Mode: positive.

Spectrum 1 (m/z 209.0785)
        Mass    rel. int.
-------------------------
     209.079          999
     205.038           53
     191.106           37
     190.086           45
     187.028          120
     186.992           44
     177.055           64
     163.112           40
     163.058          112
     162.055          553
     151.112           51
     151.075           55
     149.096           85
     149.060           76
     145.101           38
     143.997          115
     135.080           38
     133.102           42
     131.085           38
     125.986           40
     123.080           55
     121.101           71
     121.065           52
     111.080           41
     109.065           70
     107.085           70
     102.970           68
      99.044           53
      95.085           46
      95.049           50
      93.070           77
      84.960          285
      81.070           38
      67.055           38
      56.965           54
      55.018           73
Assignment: The ion is C9H14NaO4+. This ion alone may not settle the call. Much of the strong signal is not assigned to this ion. Eluted at 0.8 min.

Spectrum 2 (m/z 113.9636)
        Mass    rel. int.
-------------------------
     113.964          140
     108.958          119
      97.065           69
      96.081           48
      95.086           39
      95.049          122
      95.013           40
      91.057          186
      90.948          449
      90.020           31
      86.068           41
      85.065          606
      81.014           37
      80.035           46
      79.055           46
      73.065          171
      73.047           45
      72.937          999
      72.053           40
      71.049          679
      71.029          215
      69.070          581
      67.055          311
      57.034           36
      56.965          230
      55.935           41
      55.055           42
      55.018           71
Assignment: No confident formula. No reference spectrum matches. Eluted at 0.8 min.

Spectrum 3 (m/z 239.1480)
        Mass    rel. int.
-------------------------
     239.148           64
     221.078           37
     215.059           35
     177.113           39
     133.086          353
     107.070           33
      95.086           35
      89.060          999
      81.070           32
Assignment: Likely pentaethylene glycol, OCCOCCOCCOCCOCCO (C10H22O6, [M+H]+). Class: Organooxygen compounds. Eluted at 0.7 min.
Structure candidates for C10H22O6 [M+H]+, most likely first: pentaethylene glycol, OCCOCCOCCOCCOCCO 87% | something else 13%
Peak formulas, by exact mass: 239.148: precursor | 89.060: C4H9O2+ (piece *CCOCCO)

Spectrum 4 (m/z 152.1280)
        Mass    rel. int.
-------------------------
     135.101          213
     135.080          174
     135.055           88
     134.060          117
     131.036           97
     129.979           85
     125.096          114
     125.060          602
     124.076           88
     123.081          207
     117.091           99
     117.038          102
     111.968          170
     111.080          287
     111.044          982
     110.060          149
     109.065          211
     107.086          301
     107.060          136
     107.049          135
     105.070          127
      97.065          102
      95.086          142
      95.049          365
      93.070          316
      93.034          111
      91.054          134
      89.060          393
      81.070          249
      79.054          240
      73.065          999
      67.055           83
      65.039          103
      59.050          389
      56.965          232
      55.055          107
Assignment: Tentatively 2-(2-Ethoxyethoxy)ethanol, CCOCCOCCO (C6H14O3, [M+NH4]+). Much of the strong signal is not assigned to this ion. Eluted at 0.7 min.

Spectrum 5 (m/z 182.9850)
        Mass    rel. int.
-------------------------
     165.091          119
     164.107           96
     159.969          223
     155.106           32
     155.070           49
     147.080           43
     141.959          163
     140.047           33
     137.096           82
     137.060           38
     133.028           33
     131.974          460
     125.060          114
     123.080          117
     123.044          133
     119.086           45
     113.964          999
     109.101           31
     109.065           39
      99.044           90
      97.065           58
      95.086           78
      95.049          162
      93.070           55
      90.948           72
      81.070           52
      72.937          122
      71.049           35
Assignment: Probably not a sample metabolite as such: iron adduct ion, FeC5H7N2O2+. A better scan would help confirm this. Eluted at 0.8 min.

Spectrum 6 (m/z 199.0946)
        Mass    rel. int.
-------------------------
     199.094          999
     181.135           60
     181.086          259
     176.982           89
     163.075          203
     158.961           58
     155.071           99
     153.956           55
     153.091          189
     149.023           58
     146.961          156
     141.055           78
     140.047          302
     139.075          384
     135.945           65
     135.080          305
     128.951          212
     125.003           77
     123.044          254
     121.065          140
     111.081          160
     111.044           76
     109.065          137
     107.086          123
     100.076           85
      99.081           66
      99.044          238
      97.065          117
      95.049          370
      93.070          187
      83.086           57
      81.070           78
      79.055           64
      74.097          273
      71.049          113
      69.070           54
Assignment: Fragments with one fitting formula: 141.055 C7H9O3+, 107.086 C8H11+, 83.086 C6H11+, 71.049 C4H7O+, 69.070 C5H9+. No confident formula. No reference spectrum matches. Eluted at 0.7 min.

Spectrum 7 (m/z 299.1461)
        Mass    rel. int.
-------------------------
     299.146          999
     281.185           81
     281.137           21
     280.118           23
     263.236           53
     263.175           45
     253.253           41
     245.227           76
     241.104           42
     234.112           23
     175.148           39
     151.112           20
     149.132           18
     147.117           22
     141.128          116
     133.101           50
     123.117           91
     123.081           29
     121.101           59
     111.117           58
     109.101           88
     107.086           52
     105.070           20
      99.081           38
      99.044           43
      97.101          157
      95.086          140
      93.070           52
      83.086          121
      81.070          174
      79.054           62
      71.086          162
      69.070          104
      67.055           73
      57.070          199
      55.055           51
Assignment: C13H24NaO6+; most likely C13H24O6 as [M+Na]+. No structure assigned. Eluted at 0.7 min.
Peak formulas, by exact mass: 299.146: precursor | 281.137: C13H22NaO5+ loss of H2O | 241.104: C10H18NaO5+ loss of C3H6O | 151.112: C10H15O+ loss of C3H9NaO5 | 149.132: C11H17+ loss of C2H7NaO6 | 147.117: C11H15+ loss of C2H9NaO6 | 141.128: C9H17O+ loss of C4H7NaO5 | 123.117: C9H15+ loss of C4H9NaO6 | 111.117: C8H15+ loss of C5H9NaO6 | 109.101: C8H13+ loss of C5H11NaO6 | 107.086: C8H11+ loss of C5H13NaO6 | 105.070: C8H9+ loss of C5H15NaO6 | 99.081: C6H11O+ | 99.044: C5H7O2+ | 97.101: C7H13+ | 95.086: C7H11+ | 93.070: C7H9+ | 83.086: C6H11+ | 81.070: C6H9+ | 79.054: C6H7+ | 71.086: C5H11+ | 69.070: C5H9+ | 67.055: C5H7+ | 57.070: C4H9+ | 55.055: C4H7+

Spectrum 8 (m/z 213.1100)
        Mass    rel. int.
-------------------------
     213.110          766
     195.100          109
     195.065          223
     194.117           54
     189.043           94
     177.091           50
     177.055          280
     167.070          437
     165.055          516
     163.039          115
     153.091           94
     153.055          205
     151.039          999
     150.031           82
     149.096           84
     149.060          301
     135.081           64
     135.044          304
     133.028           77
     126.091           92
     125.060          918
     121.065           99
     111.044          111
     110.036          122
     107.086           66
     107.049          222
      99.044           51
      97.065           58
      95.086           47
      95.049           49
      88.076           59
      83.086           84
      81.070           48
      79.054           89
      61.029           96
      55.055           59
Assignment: Best ion formula, uncertain: C9H18NaO4+. This spectrum alone may not be enough to confirm it. Much of the strong signal is not assigned to this ion. Eluted at 0.8 min.

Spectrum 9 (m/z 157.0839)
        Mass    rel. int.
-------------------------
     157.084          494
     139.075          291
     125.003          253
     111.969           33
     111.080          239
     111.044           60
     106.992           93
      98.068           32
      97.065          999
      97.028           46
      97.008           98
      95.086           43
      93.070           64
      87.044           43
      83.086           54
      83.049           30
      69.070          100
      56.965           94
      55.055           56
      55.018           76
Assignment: Best ion formula, uncertain: C6H14NaO3+. A better scan would help confirm this. Eluted at 0.8 min.
Peak formulas, by exact mass: 157.084: precursor | 97.065: C6H9O+ loss of H5NaO2 | 87.044: C4H7O2+ loss of C2H7NaO | 83.086: C6H11+ loss of H3NaO3 | 69.070: C5H9+ loss of CH5NaO3 | 55.055: C4H7+ loss of C2H7NaO3 | 55.018: C3H3O+ loss of C3H11NaO2

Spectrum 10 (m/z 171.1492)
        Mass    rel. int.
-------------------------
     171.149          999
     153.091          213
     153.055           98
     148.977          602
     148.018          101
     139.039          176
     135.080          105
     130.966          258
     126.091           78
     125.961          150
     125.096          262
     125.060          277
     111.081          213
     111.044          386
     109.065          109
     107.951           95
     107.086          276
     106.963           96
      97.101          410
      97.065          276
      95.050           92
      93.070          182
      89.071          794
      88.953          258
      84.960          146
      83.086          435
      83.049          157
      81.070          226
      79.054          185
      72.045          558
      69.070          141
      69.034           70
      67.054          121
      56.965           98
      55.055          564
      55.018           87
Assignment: Best ion formula, uncertain: C9H19N2O+. Eluted at 0.8 min.
Peak formulas, by exact mass: 171.149: precursor | 126.091: C7H12NO+ loss of C2H7N | 111.081: C7H11O+ loss of C2H8N2 | 107.086: C8H11+ loss of CH8N2O | 97.101: C7H13+ loss of C2H6N2O | 97.065: C6H9O+ loss of C3H10N2 | 93.070: C7H9+ loss of C2H10N2O | 89.071: C3H9N2O+ loss of C6H10 | 83.086: C6H11+ loss of C3H8N2O | 83.049: C5H7O+ loss of C4H12N2 | 81.070: C6H9+ loss of C3H10N2O | 79.054: C6H7+ loss of C3H12N2O | 72.045: C3H6NO+ loss of C6H13N | 69.070: C5H9+ loss of C4H10N2O | 69.034: C4H5O+ loss of C5H14N2 | 67.054: C5H7+ loss of C4H12N2O | 55.055: C4H7+ loss of C5H12N2O | 55.018: C3H3O+ loss of C6H16N2

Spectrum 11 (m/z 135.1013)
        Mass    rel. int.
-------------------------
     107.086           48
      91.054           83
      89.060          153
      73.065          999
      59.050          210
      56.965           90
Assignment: Likely 2-(2-Ethoxyethoxy)ethanol, CCOCCOCCO (C6H14O3, [M+H]+). Class: Organooxygen compounds. Eluted at 0.7 min.
Structure candidates for C6H14O3 [M+H]+, most likely first: 2-(2-Ethoxyethoxy)ethanol, CCOCCOCCO 79% | something else 21%
Peak formulas, by exact mass: 89.060: C4H9O2+ loss of C2H6O | 73.065: C4H9O+ (piece *CCOCC) | 59.050: C3H7O+ loss of C3H8O2

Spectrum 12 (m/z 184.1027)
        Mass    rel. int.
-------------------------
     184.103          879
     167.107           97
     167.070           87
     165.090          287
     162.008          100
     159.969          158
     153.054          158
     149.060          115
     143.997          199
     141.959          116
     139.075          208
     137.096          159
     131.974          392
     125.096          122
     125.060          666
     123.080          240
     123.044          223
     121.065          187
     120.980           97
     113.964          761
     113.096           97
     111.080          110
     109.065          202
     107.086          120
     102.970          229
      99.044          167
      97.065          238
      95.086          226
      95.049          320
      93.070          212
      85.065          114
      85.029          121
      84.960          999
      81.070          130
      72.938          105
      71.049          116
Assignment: Fragments with one fitting formula: 107.086 C8H11+. No confident formula. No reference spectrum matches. Eluted at 0.8 min.

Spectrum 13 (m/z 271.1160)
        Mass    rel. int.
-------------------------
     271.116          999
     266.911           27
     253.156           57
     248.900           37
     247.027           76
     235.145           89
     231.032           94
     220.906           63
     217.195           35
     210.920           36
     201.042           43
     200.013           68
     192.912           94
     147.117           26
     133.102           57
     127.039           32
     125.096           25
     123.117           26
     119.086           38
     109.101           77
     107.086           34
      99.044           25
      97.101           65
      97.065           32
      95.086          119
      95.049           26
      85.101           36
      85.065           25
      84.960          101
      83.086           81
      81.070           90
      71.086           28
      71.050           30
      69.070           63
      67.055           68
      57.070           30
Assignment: C11H20NaO6+; most likely C11H20O6 as [M+Na]+. No structure assigned. A better scan would help confirm this. Eluted at 0.7 min.
Peak formulas, by exact mass: 271.116: precursor | 127.039: C6H7O3+ loss of C5H13NaO3 | 123.117: C9H15+ loss of C2H5NaO6 | 119.086: C9H11+ loss of C2H9NaO6 | 109.101: C8H13+ loss of C3H7NaO6 | 107.086: C8H11+ loss of C3H9NaO6 | 99.044: C5H7O2+ loss of C6H13NaO4 | 97.101: C7H13+ loss of C4H7NaO6 | 97.065: C6H9O+ loss of C5H11NaO5 | 95.086: C7H11+ loss of C4H9NaO6 | 95.049: C6H7O+ loss of C5H13NaO5 | 85.101: C6H13+ loss of C5H7NaO6 | 85.065: C5H9O+ loss of C6H11NaO5 | 83.086: C6H11+ loss of C5H9NaO6 | 81.070: C6H9+ loss of C5H11NaO6 | 71.086: C5H11+ | 71.050: C4H7O+ | 69.070: C5H9+ | 67.055: C5H7+ | 57.070: C4H9+

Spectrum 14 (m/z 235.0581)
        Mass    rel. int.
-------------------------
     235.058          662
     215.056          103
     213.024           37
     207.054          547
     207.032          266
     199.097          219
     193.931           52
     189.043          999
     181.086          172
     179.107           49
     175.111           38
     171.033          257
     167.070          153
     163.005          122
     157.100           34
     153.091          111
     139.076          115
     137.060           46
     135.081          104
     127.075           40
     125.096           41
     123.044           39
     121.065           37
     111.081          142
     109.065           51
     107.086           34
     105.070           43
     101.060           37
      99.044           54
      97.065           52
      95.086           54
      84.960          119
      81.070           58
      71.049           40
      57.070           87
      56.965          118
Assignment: Best ion formula, uncertain: C10H12NaO5+. A better scan would help confirm this. Much of the strong signal is not assigned to this ion. Eluted at 0.8 min.

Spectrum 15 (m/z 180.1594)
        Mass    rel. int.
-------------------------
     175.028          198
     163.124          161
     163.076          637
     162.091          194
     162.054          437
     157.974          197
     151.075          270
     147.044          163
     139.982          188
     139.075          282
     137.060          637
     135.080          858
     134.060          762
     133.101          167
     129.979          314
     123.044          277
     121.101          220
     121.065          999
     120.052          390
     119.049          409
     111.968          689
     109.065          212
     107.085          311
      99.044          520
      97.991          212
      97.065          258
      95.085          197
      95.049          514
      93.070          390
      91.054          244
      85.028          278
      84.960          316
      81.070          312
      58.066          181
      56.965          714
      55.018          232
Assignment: Best ion formula, uncertain: C8H22NO3+. This ion alone may not settle the call. Eluted at 0.7 min.

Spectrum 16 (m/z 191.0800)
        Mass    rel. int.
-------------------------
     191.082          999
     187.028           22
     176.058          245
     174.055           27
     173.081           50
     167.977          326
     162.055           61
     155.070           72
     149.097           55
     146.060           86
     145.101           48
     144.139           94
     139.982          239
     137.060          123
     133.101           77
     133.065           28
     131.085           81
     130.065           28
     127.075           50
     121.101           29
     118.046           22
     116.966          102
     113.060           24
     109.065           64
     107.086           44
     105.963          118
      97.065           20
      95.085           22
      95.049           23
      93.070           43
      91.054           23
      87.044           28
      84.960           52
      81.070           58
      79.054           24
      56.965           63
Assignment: C10H11N2O2+; most likely C10H10N2O2 as [M+H]+. No structure assigned. Eluted at 0.8 min.

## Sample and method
Species: Homo sapiens
Acquired on: Q Exactive
Sample: method: C18 positive ESI, Q Exactive; extract: ethanol-water (9:1); clinical group: healthy; material: anal region
Data set: Amerindians UrbanizationGradient
Keywords: feces, urine, skin, urban
